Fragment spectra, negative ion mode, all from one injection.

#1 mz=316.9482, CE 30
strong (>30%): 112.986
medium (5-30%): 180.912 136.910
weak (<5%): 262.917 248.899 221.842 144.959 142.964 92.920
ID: Reads as inorganic or metal-containing ion.

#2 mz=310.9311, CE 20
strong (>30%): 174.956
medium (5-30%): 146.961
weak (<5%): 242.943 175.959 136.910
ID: Reads as inorganic or metal-containing ion.

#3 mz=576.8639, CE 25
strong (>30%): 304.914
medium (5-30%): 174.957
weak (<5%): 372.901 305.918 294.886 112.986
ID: Reads as inorganic or metal-containing ion.

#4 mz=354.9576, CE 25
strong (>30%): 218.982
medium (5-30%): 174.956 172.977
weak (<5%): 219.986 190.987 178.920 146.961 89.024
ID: Reads as inorganic or metal-containing ion.

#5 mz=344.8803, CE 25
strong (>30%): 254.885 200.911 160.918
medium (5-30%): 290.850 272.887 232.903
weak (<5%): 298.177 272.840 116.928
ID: Reads as inorganic or metal-containing ion.

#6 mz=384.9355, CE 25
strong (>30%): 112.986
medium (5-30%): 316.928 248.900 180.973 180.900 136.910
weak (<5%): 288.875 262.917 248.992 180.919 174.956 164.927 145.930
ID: Reads as inorganic or metal-containing ion.

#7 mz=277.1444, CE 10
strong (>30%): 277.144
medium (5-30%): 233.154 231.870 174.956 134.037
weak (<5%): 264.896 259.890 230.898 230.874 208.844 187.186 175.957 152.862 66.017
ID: Best ion formula, uncertain: C16H21O4-.

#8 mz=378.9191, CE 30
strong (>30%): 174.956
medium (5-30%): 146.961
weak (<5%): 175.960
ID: Reads as inorganic or metal-containing ion.

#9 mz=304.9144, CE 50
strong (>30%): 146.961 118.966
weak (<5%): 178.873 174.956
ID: Reads as inorganic or metal-containing ion.

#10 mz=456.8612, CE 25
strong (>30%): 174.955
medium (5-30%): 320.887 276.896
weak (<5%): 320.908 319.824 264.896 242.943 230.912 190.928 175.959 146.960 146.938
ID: Reads as inorganic or metal-containing ion.

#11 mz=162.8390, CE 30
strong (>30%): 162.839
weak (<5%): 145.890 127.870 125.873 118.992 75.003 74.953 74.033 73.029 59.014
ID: No annotation.

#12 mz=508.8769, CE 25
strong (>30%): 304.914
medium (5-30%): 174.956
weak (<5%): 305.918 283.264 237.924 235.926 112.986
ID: Reads as inorganic or metal-containing ion.

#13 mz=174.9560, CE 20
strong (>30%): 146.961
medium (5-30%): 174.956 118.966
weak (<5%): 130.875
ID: Reads as inorganic or metal-containing ion.

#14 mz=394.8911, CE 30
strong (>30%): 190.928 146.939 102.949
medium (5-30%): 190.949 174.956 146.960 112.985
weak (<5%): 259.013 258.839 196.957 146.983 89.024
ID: Reads as inorganic or metal-containing ion.

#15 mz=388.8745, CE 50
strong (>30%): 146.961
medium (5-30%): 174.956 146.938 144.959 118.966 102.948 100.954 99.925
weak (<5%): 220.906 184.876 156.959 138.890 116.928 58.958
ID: Reads as inorganic or metal-containing ion. A better scan would help confirm this.

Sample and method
Organism listed for the study: Homo sapiens
Title: Recurrent unidentified spectra of human plasma (consensus spectra)
